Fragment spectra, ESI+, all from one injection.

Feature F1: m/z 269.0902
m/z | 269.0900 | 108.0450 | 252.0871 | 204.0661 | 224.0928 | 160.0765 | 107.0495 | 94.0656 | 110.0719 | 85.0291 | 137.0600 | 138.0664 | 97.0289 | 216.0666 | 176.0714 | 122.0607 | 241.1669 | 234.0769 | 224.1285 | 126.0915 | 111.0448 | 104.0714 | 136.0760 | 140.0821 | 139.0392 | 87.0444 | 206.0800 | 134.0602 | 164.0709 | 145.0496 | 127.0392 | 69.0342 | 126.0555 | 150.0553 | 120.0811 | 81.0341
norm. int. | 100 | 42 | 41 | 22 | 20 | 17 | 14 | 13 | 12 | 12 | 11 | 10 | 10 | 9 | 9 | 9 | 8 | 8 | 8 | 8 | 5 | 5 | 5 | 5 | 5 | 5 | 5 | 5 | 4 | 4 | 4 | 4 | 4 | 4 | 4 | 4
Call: Tentatively N,N'-Diacetyl-lysine, CC(=O)NCCCCC(NC(C)=O)C(=O)O (C10H18N2O4, [M+K]+). Another ion of the same compound would help confirm this. Eluted at 2.2 min.
Assigned peaks: m/z 269.0900 C10H18KN2O4+ (precursor); m/z 234.0769 C10H15KN2O2+•; m/z 216.0666 C10H13KN2O+•; m/z 204.0661 C9H13KN2O+•; m/z 176.0714 C10H10NO2+ (loss of H8KNO2); m/z 164.0709 C9H10NO2+; m/z 160.0765 C10H10NO+; m/z 150.0553 C8H8NO2+; m/z 145.0496 C6H9O4+; m/z 139.0392 C7H7O3+; m/z 137.0600 C8H9O2+; m/z 136.0760 C8H10NO+; m/z 134.0602 C8H8NO+; m/z 127.0392 C6H7O3+; m/z 126.0915 C7H12NO+; m/z 126.0555 C6H8NO2+; m/z 122.0607 C7H8NO+; m/z 120.0811 C8H10N+; m/z 111.0448 C6H7O2+; m/z 108.0450 C6H6NO+; m/z 107.0495 C7H7O+; m/z 104.0714 C4H10NO2+; m/z 97.0289 C5H5O2+; m/z 94.0656 C6H8N+; m/z 87.0444 C4H7O2+; m/z 85.0291 C4H5O2+; m/z 81.0341 C5H5O+; m/z 69.0342 C4H5O+

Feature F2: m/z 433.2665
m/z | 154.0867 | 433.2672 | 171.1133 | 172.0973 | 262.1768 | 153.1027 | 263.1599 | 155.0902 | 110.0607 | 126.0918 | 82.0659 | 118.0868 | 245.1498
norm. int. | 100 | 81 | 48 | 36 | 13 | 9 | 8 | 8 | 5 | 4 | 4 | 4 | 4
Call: Tentative composition C19H37N4O7+. Eluted at 2.2 min.
Assigned peaks: m/z 433.2672 C19H37N4O7+ (precursor); m/z 262.1768 C11H24N3O4+; m/z 172.0973 C8H14NO3+; m/z 171.1133 C8H15N2O2+; m/z 154.0867 C8H12NO2+; m/z 153.1027 C8H13N2O+; m/z 126.0918 C7H12NO+; m/z 118.0868 C5H12NO2+; m/z 110.0607 C6H8NO+; m/z 82.0659 C5H8N+

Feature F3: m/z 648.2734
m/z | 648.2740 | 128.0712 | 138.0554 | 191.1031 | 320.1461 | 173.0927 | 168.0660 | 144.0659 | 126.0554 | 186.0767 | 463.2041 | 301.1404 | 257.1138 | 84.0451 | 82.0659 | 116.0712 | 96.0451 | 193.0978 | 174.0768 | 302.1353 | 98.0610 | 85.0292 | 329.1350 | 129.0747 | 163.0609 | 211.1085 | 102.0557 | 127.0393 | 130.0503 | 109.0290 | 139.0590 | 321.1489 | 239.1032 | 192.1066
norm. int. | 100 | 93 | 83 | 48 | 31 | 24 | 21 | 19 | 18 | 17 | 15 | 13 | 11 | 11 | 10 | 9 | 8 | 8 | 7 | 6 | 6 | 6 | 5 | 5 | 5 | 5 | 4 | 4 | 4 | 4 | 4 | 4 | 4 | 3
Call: Likely formula C26H41N5O14 ([M+H]+, ion C26H42N5O14+). Eluted at 2.2 min.
Ranked candidates: 0.21 CC(=O)NC1C2OCC(O2)C(O)C1OC(C)C(=O)NC(C)C(=O)NC(CCC(=O)NC(CCCC(N)C(=O)O)C(=O)O)C(=O)O as [M+H]+; 0.13 CC(=O)NC1C(O)OC(CO)C(O)C1OC(C)C(=O)NC(C)C(=O)NC(CCC(=O)NC(CCCC(N)C(=O)O)C(=O)O)C(=O)O as [M+H-H2O]+; 0.66 other
Assigned peaks: m/z 648.2740 C26H42N5O14+ (precursor); m/z 463.2041 C17H35O14+; m/z 320.1461 C12H22N3O7+; m/z 302.1353 C12H20N3O6+; m/z 301.1404 C13H21N2O6+; m/z 257.1138 C11H17N2O5+; m/z 239.1032 C11H15N2O4+; m/z 211.1085 C10H15N2O3+; m/z 193.0978 C10H13N2O2+; m/z 191.1031 C7H15N2O4+; m/z 186.0767 C8H12NO4+; m/z 174.0768 C7H12NO4+; m/z 173.0927 C7H13N2O3+; m/z 168.0660 C8H10NO3+; m/z 163.0609 C6H11O5+; m/z 144.0659 C6H10NO3+; m/z 138.0554 C7H8NO2+; m/z 130.0503 C5H8NO3+; m/z 128.0712 C6H10NO2+; m/z 127.0393 C6H7O3+; m/z 126.0554 C6H8NO2+; m/z 116.0712 C5H10NO2+; m/z 109.0290 C6H5O2+; m/z 102.0557 C4H8NO2+; m/z 98.0610 C5H8NO+; m/z 96.0451 C5H6NO+; m/z 85.0292 C4H5O2+; m/z 84.0451 C4H6NO+; m/z 82.0659 C5H8N+

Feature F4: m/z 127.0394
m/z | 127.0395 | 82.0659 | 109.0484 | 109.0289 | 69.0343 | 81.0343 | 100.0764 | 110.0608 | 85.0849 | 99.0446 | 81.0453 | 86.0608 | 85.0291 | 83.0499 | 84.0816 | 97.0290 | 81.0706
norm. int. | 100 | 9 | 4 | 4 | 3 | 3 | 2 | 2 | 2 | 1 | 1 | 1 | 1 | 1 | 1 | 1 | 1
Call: Losses from the precursor: H2O to 109.0289, CO to 99.0446, C2H2O to 85.0291, CH2O2 to 81.0343. Fragments with one fitting formula: 109.0289 C6H5O2+, 99.0446 C5H7O2+, 97.0290 C5H5O2+, 85.0291 C4H5O2+, 83.0499 C5H7O+, 81.0453 C4H5N2+, 81.0343 C5H5O+, 69.0343 C4H5O+. Eluted at 2.2 min.

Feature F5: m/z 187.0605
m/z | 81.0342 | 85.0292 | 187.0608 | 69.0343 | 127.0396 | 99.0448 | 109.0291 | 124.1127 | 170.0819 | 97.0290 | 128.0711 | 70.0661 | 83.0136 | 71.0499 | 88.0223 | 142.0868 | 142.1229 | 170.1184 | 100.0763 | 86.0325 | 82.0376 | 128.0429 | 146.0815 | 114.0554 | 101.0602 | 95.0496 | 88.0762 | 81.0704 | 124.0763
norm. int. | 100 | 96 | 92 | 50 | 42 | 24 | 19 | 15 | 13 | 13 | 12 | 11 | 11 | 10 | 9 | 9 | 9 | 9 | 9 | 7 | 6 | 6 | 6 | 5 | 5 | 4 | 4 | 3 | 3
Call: Losses from the precursor: C2H4O2 to 127.0396. Fragments with one fitting formula: 127.0396 C6H7O3+, 109.0291 C6H5O2+, 99.0448 C5H7O2+, 97.0290 C5H5O2+, 85.0292 C4H5O2+, 83.0136 C4H3O2+, 81.0342 C5H5O+, 71.0499 C4H7O+. Eluted at 2.2 min.

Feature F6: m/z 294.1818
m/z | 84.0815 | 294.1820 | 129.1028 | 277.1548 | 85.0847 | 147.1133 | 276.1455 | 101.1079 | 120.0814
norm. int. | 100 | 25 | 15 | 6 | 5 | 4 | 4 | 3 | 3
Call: Tentatively Lysylphenylalanine, NCCCCC(N)C(=O)NC(Cc1ccccc1)C(=O)O or a related isomer (C15H23N3O3, [M+H]+). Eluted at 2.2 min.
Ranked candidates for C15H23N3O3 [M+H]+: 0.59 Lysylphenylalanine, NCCCCC(N)C(=O)NC(Cc1ccccc1)C(=O)O; 0.06 phenylalanyllysine, NCCCCC(NC(=O)C(N)Cc1ccccc1)C(=O)O; 0.35 other
Assigned peaks: m/z 294.1820 C15H24N3O3+ (precursor); m/z 147.1133 C6H15N2O2+; m/z 129.1028 C6H13N2O+; m/z 84.0815 C5H10N+

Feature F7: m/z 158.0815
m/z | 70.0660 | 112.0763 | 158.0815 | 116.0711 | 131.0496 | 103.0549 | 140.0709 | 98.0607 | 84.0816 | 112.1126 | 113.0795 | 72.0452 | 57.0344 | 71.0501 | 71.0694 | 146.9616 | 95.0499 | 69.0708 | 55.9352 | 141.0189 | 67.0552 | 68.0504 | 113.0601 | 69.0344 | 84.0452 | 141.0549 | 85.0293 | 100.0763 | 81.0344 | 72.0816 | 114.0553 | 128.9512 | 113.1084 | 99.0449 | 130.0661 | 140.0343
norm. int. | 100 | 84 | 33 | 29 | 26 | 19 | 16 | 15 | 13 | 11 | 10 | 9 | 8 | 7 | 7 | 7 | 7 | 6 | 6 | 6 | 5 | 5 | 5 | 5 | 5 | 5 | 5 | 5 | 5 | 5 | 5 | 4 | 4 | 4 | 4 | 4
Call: Likely N-acetylproline, CC(=O)N1CCCC1C(=O)O (C7H11NO3, [M+H]+). Eluted at 2.2 min.
Ranked candidates for C7H11NO3 [M+H]+: 0.78 N-acetylproline, CC(=O)N1CCCC1C(=O)O; 0.22 other
Assigned peaks: m/z 158.0815 C7H12NO3+ (precursor); m/z 141.0549 C7H9O3+ (loss of NH3); m/z 140.0709 C7H10NO2+ (loss of H2O); m/z 116.0711 C5H10NO2+ (loss of C2H2O); m/z 114.0553 C5H8NO2+ (loss of C2H4O); m/z 113.0601 C6H9O2+ (loss of CH3NO); m/z 112.0763 C6H10NO+ (loss of CH2O2); m/z 100.0763 C5H10NO+ (loss of C2H2O2); m/z 99.0449 C5H7O2+ (loss of C2H5NO); m/z 98.0607 C5H8NO+ (loss of C2H4O2); m/z 95.0499 C6H7O+ (loss of CH5NO2); m/z 85.0293 C4H5O2+ (loss of C3H7NO); m/z 84.0816 C5H10N+ (loss of C2H2O3); m/z 84.0452 C4H6NO+ (loss of C3H6O2); m/z 81.0344 C5H5O+ (loss of C2H7NO2); m/z 72.0816 C4H10N+ (loss of C3H2O3); m/z 72.0452 C3H6NO+ (loss of C4H6O2); m/z 71.0501 C4H7O+ (loss of C3H5NO2); m/z 70.0660 C4H8N+ pyrrolinium (proline/pyrrolidine immonium); m/z 69.0708 C5H9+ (loss of C2H3NO3); m/z 69.0344 C4H5O+ (loss of C3H7NO2); m/z 68.0504 C4H6N+ (loss of C3H6O3); m/z 67.0552 C5H7+ (loss of C2H5NO3); m/z 57.0344 C3H5O+

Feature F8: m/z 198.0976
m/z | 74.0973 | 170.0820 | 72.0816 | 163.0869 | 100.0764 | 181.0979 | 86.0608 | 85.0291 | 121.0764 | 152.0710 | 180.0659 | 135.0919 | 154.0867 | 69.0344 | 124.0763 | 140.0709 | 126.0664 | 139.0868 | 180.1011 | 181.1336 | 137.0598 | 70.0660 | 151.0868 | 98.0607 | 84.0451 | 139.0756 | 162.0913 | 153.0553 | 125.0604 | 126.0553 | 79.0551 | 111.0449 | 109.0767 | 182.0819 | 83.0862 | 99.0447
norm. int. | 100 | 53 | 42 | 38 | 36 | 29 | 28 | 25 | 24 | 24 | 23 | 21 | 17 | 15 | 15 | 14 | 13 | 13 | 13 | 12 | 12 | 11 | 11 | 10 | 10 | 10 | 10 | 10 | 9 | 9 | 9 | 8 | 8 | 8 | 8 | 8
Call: Tentative composition C6H16NO6+. This scan alone may not settle the call. Eluted at 2.2 min.

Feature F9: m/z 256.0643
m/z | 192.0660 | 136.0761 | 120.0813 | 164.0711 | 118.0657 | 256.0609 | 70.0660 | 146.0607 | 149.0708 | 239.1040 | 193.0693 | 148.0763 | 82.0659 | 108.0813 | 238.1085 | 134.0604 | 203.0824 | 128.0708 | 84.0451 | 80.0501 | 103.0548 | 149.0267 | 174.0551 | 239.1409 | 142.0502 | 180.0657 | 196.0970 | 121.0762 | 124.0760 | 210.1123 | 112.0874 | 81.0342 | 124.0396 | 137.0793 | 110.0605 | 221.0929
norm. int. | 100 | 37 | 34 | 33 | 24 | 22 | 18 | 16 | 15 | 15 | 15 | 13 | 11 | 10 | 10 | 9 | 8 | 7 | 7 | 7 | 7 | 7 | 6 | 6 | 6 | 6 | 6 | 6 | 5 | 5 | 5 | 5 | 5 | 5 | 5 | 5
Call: Formula candidates: C11H14NO4S+, score 0.79. The first would be C11H13NO4S as [M+H]+. If C11H14NO4S+: main product ions: 196.0970 C10H14NO3+, 192.0660 C10H10NO3+, 180.0657 C9H10NO3+, 174.0551 C10H8NO2+, 164.0711 C9H10NO2+, 148.0763 C9H10NO+, 146.0607 C9H8NO+, 142.0502 C6H8NO3+, 136.0761 C8H10NO+, 134.0604 C8H8NO+, 128.0708 C6H10NO2+, 124.0760 C7H10NO+, 124.0396 C6H6NO2+, 120.0813 C8H10N+, 118.0657 C8H8N+, 110.0605 C6H8NO+, 108.0813 C7H10N+, 103.0548 C8H7+, 84.0451 C4H6NO+, 82.0659 C5H8N+, 81.0342 C5H5O+, 80.0501 C5H6N+, 70.0660 C4H8N+. Eluted at 2.2 min.

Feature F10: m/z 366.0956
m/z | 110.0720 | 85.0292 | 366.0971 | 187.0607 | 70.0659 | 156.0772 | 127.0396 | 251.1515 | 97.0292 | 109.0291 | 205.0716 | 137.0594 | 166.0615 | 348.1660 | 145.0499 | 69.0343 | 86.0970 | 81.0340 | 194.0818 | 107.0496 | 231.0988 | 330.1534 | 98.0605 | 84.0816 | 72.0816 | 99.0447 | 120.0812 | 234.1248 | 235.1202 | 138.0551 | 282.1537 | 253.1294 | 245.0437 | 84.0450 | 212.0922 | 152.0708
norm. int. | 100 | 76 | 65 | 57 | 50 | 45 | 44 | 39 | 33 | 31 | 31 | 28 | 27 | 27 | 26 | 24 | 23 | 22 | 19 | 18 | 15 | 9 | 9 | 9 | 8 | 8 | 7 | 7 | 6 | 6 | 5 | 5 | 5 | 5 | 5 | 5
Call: Fragments with one fitting formula: 166.0615 C7H8N3O2+, 156.0772 C6H10N3O2+, 127.0396 C6H7O3+, 120.0812 C8H10N+, 110.0720 C5H8N3+, 109.0291 C6H5O2+, 107.0496 C7H7O+, 99.0447 C5H7O2+, 98.0605 C5H8NO+, 97.0292 C5H5O2+, 86.0970 C5H12N+, 85.0292 C4H5O2+, 84.0816 C5H10N+, 81.0340 C5H5O+, 72.0816 C4H10N+, 70.0659 C4H8N+, 69.0343 C4H5O+. Commonly read as 110.0720 (histidine immonium), 86.0970 (leucine or isoleucine immonium), 70.0659 (proline immonium), though other structures fit. Eluted at 2.2 min.

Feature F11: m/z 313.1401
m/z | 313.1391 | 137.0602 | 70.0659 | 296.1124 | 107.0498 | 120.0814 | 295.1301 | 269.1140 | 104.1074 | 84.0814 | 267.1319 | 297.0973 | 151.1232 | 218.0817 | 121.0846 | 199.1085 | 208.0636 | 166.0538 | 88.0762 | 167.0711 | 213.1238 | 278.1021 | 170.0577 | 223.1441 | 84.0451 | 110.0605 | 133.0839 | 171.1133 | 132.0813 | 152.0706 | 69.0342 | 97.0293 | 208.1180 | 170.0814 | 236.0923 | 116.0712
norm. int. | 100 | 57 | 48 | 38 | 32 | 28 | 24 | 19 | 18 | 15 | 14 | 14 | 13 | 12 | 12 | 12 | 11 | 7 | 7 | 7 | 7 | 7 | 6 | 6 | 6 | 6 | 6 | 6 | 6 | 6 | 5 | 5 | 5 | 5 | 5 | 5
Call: Losses from the precursor: H2O to 295.1301, C8H13NO5 to 110.0605. Fragments with one fitting formula: 171.1133 C8H15N2O2+, 167.0711 C9H11O3+, 132.0813 C9H10N+, 120.0814 C8H10N+, 116.0712 C5H10NO2+, 110.0605 C6H8NO+, 107.0498 C7H7O+, 104.1074 C5H14NO+, 97.0293 C5H5O2+, 88.0762 C4H10NO+, 84.0814 C5H10N+, 84.0451 C4H6NO+, 70.0659 C4H8N+, 69.0342 C4H5O+. Commonly read as 120.0814 (phenylalanine immonium), 104.1074 (choline), 84.0814 (lysine or pipecolate immonium), though other structures fit. Eluted at 2.3 min.

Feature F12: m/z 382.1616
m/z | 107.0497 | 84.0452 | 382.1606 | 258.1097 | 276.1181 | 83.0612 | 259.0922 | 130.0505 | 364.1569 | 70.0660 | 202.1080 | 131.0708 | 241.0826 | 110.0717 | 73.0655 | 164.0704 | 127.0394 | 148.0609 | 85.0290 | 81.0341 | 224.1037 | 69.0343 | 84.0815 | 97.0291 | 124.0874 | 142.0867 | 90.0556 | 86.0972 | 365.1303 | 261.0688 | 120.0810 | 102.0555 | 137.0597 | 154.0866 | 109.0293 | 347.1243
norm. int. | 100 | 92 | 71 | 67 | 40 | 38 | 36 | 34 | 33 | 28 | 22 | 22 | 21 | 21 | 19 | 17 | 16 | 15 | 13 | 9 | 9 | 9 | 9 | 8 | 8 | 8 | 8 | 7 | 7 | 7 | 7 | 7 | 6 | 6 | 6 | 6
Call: Fragments with one fitting formula: 154.0866 C8H12NO2+, 148.0609 C5H10NO4+, 142.0867 C7H12NO2+, 131.0708 C6H11O3+, 130.0505 C5H8NO3+, 127.0394 C6H7O3+, 124.0874 C6H10N3+, 120.0810 C8H10N+, 110.0717 C5H8N3+, 109.0293 C6H5O2+, 107.0497 C7H7O+, 102.0555 C4H8NO2+, 97.0291 C5H5O2+, 90.0556 C3H8NO2+, 86.0972 C5H12N+, 85.0290 C4H5O2+, 84.0815 C5H10N+, 84.0452 C4H6NO+, 83.0612 C4H7N2+, 81.0341 C5H5O+, 73.0655 C4H9O+, 69.0343 C4H5O+. Commonly read as 110.0717 (histidine immonium), 84.0452 (glutamate or glutamine fragment), though other structures fit. Formula candidates: C17H24N3O7+, score 0.40. Eluted at 2.3 min.

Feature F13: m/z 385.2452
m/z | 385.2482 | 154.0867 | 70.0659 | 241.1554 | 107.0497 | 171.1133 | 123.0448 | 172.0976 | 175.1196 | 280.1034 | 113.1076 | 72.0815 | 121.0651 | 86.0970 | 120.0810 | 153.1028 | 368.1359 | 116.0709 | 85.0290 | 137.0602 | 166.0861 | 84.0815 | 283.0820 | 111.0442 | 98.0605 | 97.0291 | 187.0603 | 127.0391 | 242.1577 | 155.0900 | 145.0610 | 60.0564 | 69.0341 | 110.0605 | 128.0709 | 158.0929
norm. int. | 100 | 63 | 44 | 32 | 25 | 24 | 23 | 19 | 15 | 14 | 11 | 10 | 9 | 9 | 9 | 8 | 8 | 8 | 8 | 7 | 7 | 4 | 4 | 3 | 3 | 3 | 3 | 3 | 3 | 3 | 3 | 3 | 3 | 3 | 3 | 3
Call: Tentative composition C18H33N4O5+. This spectrum alone may not be enough to confirm it. Eluted at 2.3 min.
Assigned peaks: m/z 385.2482 C18H33N4O5+ (precursor); m/z 241.1554 C12H21N2O3+; m/z 187.0603 C8H11O5+; m/z 175.1196 C6H15N4O2+; m/z 172.0976 C8H14NO3+; m/z 171.1133 C8H15N2O2+; m/z 158.0929 C6H12N3O2+; m/z 154.0867 C8H12NO2+; m/z 153.1028 C8H13N2O+; m/z 145.0610 C5H9N2O3+; m/z 137.0602 C8H9O2+; m/z 128.0709 C6H10NO2+; m/z 127.0391 C6H7O3+; m/z 123.0448 C7H7O2+; m/z 121.0651 C8H9O+; m/z 120.0810 C8H10N+; m/z 116.0709 C5H10NO2+; m/z 113.1076 C6H13N2+; m/z 111.0442 C6H7O2+; m/z 110.0605 C6H8NO+; m/z 107.0497 C7H7O+; m/z 98.0605 C5H8NO+; m/z 97.0291 C5H5O2+; m/z 86.0970 C5H12N+; m/z 85.0290 C4H5O2+; m/z 84.0815 C5H10N+; m/z 72.0815 C4H10N+; m/z 70.0659 C4H8N+; m/z 69.0341 C4H5O+

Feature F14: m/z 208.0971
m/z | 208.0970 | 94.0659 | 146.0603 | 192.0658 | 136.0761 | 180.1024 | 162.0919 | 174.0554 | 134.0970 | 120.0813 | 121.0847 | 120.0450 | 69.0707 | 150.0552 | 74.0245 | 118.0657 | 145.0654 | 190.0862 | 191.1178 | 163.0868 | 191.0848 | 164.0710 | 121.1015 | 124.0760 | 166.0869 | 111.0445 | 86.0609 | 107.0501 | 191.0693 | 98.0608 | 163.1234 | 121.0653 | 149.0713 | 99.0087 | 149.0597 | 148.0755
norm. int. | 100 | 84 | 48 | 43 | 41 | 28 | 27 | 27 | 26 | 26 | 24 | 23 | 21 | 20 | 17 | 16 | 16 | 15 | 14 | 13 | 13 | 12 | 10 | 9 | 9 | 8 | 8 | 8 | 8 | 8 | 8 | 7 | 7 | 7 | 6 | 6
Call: Likely formula C11H13NO3 ([M+H]+, ion C11H14NO3+). Eluted at 2.3 min.
Assigned peaks: m/z 208.0970 C11H14NO3+ (precursor); m/z 192.0658 C10H10NO3+ (loss of CH4); m/z 190.0862 C11H12NO2+ (loss of H2O); m/z 180.1024 C10H14NO2+ (loss of CO); m/z 174.0554 C10H8NO2+ (loss of CH6O); m/z 166.0869 C9H12NO2+ (loss of C2H2O); m/z 164.0710 C9H10NO2+ (loss of C2H4O); m/z 162.0919 C10H12NO+ (loss of CH2O2); m/z 150.0552 C8H8NO2+ (loss of C3H6O); m/z 149.0597 C9H9O2+ (loss of C2H5NO); m/z 148.0755 C9H10NO+ (loss of C2H4O2); m/z 146.0603 C9H8NO+ (loss of C2H6O2); m/z 145.0654 C10H9O+ (loss of CH5NO2); m/z 136.0761 C8H10NO+ (loss of C3H4O2); m/z 134.0970 C9H12N+ (loss of C2H2O3); m/z 124.0760 C7H10NO+ (loss of C4H4O2); m/z 121.1015 C9H13+ (loss of C2HNO3); m/z 121.0653 C8H9O+ (loss of C3H5NO2); m/z 120.0813 C8H10N+ (loss of C3H4O3); m/z 120.0450 C7H6NO+ (loss of C4H8O2); m/z 118.0657 C8H8N+ (loss of C3H6O3); m/z 111.0445 C6H7O2+ (loss of C5H7NO); m/z 107.0501 C7H7O+; m/z 99.0087 C4H3O3+; m/z 98.0608 C5H8NO+; m/z 94.0659 C6H8N+; m/z 86.0609 C4H8NO+; m/z 74.0245 C2H4NO2+; m/z 69.0707 C5H9+

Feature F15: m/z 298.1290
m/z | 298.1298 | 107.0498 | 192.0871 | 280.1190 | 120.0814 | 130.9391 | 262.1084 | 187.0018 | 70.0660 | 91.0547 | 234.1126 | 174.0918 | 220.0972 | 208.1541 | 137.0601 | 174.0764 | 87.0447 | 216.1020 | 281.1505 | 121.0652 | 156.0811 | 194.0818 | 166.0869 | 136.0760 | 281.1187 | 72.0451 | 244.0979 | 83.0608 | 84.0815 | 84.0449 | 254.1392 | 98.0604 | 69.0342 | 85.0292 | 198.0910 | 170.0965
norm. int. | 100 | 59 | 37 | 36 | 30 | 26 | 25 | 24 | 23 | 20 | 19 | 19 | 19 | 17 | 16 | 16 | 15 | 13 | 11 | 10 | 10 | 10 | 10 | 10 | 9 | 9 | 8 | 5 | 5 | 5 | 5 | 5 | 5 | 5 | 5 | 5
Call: Likely formula C14H19NO6 ([M+H]+, ion C14H20NO6+). Eluted at 2.3 min.
Assigned peaks: m/z 298.1298 C14H20NO6+ (precursor); m/z 280.1190 C14H18NO5+ (loss of H2O); m/z 262.1084 C14H16NO4+ (loss of 2 H2O); m/z 254.1392 C13H20NO4+ (loss of CO2); m/z 244.0979 C14H14NO3+ (loss of 3 H2O); m/z 220.0972 C12H14NO3+ (loss of C2H6O3); m/z 216.1020 C13H14NO2+ (loss of CH6O4); m/z 194.0818 C10H12NO3+; m/z 192.0871 C7H14NO5+; m/z 174.0918 C11H12NO+; m/z 174.0764 C7H12NO4+; m/z 170.0965 C12H12N+; m/z 166.0869 C9H12NO2+; m/z 156.0811 C11H10N+; m/z 137.0601 C8H9O2+; m/z 136.0760 C8H10NO+; m/z 121.0652 C8H9O+; m/z 120.0814 C8H10N+; m/z 107.0498 C7H7O+; m/z 98.0604 C5H8NO+; m/z 91.0547 C7H7+; m/z 87.0447 C4H7O2+; m/z 85.0292 C4H5O2+; m/z 84.0815 C5H10N+; m/z 84.0449 C4H6NO+; m/z 72.0451 C3H6NO+; m/z 70.0660 C4H8N+; m/z 69.0342 C4H5O+

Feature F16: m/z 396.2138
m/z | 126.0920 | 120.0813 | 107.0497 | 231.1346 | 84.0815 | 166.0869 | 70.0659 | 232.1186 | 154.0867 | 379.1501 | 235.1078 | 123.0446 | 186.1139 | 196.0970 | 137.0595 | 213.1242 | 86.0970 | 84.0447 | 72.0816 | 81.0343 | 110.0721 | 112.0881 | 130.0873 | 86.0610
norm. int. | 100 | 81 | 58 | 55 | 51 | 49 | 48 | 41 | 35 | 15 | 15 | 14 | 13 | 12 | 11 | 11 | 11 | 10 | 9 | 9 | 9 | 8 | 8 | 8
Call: Formula candidates: C19H30N3O6+, score 0.61. The first would be C19H29N3O6 as [M+H]+. If C19H30N3O6+: fragments: 232.1186 C10H18NO5+, 231.1346 C10H19N2O4+, 213.1242 C10H17N2O3+, 196.0970 C10H14NO3+, 186.1139 C9H16NO3+, 166.0869 C9H12NO2+, 154.0867 C8H12NO2+, 137.0595 C8H9O2+, 130.0873 C6H12NO2+, 126.0920 C7H12NO+, 123.0446 C7H7O2+, 120.0813 C8H10N+, 112.0881 C5H10N3+, 110.0721 C5H8N3+, 107.0497 C7H7O+, 86.0970 C5H12N+, 86.0610 C4H8NO+, 84.0815 C5H10N+, 84.0447 C4H6NO+, 81.0343 C5H5O+, 72.0816 C4H10N+, 70.0659 C4H8N+. Eluted at 2.3 min.

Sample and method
Sample origin: Cyrtopodium glutiniferum
Mass spectrometer: Q Exactive Plus
Preparation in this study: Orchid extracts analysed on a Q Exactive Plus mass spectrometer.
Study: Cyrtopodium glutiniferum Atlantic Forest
